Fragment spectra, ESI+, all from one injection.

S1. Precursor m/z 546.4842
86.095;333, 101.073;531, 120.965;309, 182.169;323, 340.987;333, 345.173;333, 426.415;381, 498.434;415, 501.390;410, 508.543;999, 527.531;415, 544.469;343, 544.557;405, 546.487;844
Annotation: Low-mass fragments fit 86.095 C5H12N+. Often a marker: 86.095 (leucine or isoleucine immonium); isomers are possible. RT = 12.5 min

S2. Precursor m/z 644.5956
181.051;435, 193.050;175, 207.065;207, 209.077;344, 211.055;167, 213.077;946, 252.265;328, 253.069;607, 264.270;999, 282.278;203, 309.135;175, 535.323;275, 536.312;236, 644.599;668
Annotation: No annotation. RT = 11.7 min

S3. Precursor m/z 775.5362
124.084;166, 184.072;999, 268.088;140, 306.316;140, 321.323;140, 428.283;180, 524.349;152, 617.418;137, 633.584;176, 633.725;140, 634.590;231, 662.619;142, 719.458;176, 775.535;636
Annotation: Not annotated. RT = 12.9 min

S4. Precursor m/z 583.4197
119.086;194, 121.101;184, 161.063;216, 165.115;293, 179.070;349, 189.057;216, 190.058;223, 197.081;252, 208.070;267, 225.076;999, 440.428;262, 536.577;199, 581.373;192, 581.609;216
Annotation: Low-mass fragments fit 121.101 C9H13+, 119.086 C9H11+. RT = 10.5 min

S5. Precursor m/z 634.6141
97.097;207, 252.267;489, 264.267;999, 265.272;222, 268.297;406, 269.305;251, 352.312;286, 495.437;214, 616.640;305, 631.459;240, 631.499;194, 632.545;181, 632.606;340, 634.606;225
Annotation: A weak lead: Cer 41:1;O3, C41H81NO4, [M+H-H2O]+. Some main peaks are unassigned, so the spectrum may be mixed. RT = 10.7 min

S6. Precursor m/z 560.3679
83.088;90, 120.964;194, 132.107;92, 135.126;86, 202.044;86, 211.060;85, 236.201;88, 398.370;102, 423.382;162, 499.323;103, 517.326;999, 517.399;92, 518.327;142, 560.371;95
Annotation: A weak lead: LPE 22:0, C27H56NO7P, [M+Na]+. Confidence 0.60. RT = 9.0 min.
Peak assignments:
- 236.201 = C15H26NO+
- 423.382 = C25H52NaO3+ (loss of C2H4NO4P)
- 517.326 = C25H51NaO7P+ (loss of C2H5N)
- 560.371 = precursor

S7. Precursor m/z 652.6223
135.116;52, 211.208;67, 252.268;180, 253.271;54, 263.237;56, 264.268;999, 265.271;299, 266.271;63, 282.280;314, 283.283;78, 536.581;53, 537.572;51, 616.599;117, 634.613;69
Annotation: C41H82NO4+; most likely C41H81NO4 as [M+H]+. No structure assigned. Confidence 0.90. RT = 10.6 min.
Peak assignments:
- 135.116 = C10H15+
- 252.268 = C17H34N+
- 263.237 = C18H31O+
- 264.268 = C18H34N+
- 282.280 = C18H36NO+
- 616.599 = C41H78NO2+ (loss of 2 H2O)
- 634.613 = C41H80NO3+ (loss of H2O)

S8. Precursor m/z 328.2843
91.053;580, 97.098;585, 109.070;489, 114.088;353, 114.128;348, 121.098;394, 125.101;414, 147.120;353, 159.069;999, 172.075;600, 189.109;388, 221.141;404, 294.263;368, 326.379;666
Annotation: Tentative composition C19H38NO3+. Some main peaks are unassigned, so the spectrum may be mixed. RT = 7.9 min

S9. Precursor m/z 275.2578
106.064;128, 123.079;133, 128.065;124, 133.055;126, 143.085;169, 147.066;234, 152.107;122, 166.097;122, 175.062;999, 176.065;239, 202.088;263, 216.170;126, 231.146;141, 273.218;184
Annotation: Unknown. RT = 9.1 min

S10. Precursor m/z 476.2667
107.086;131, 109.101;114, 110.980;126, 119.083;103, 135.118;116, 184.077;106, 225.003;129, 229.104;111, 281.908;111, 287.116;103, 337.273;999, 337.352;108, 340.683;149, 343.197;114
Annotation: Low-mass fragments fit 135.118 C10H15+, 109.101 C8H13+, 107.086 C8H11+. RT = 6.5 min

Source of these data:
Organism listed for the study: Pseudomonas aeruginosa group
Mass spectrometer: maXis
Run details: material: sputum culture in artificial CF medium; health: cystic fibrosis; setting: pH 5
Study: WinCF pH Experiments
MassIVE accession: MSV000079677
